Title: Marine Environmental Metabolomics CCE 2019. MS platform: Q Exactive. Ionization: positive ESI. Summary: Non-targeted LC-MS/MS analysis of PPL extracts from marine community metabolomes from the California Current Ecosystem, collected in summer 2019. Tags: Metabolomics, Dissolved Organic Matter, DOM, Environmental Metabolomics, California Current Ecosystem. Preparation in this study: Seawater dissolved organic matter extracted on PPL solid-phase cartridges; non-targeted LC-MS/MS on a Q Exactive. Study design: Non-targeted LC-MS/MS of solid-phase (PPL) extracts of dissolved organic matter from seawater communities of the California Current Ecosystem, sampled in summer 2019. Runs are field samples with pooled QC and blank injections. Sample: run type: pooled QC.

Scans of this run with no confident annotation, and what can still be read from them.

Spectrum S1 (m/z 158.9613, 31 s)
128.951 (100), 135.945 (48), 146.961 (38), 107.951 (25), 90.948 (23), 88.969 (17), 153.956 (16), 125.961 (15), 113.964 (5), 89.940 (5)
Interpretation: Reads as inorganic or metal-containing ion. (p = 0.80)

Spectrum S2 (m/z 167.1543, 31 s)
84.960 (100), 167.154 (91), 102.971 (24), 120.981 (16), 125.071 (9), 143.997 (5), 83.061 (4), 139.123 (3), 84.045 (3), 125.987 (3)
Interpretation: Reads as inorganic or metal-containing ion. This scan alone may not settle the call. (p = 0.78)

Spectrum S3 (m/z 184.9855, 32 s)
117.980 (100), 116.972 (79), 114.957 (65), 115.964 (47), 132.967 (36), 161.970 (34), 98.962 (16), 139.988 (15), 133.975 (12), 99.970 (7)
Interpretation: Reads as inorganic or metal-containing ion. (p = 0.80)

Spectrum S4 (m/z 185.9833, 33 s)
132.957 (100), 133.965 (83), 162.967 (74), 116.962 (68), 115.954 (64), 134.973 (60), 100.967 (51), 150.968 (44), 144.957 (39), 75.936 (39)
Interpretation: Reads as inorganic or metal-containing ion. (p = 0.80)

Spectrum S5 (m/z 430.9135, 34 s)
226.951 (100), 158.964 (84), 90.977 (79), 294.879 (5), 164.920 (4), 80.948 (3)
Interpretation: Likely salt cluster ion: C6H6O12Na7+. (p = 0.84)

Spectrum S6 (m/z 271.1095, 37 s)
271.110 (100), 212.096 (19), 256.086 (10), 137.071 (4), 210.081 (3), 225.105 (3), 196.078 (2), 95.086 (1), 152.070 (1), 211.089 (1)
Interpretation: Tentative composition C13H20O4P+. The call may need more than this one scan. (p = 0.53).
Fragment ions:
  m/z 271.110 C13H20O4P+ (precursor)
  m/z 256.086 C12H17O4P+•
  m/z 95.086 C7H11+ (loss of C6H9O4P)

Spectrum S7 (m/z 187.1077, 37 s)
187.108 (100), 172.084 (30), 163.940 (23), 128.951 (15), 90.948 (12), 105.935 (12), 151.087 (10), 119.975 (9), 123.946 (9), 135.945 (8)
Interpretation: Tentative composition C8H15N2O3+. This ion alone may not settle the call.

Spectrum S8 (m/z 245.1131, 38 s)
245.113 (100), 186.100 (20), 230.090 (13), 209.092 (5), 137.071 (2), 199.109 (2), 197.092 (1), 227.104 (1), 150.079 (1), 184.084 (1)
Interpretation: [M+H]+ of C10H16N2O5, probably Palythine, COC1=C(NCC(=O)O)CC(O)(CO)CC1=N. Class: Carboxylic acids and derivatives. (p = 0.79).
Possible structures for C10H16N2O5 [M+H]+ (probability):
  Palythine, COC1=C(NCC(=O)O)CC(O)(CO)CC1=N 79%
  not listed 21%
Fragment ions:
  m/z 245.113 C10H17N2O5+ (precursor)
  m/z 230.090 C9H14N2O5+•
  m/z 227.104 C10H15N2O4+ (loss of H2O)
  m/z 209.092 C10H13N2O3+ (loss of 2 H2O)
  m/z 199.109 C9H15N2O3+ (loss of CH2O2)
  m/z 197.092 C9H13N2O3+ (loss of CH4O2)
  m/z 137.071 C7H9N2O+ (loss of C3H8O4)
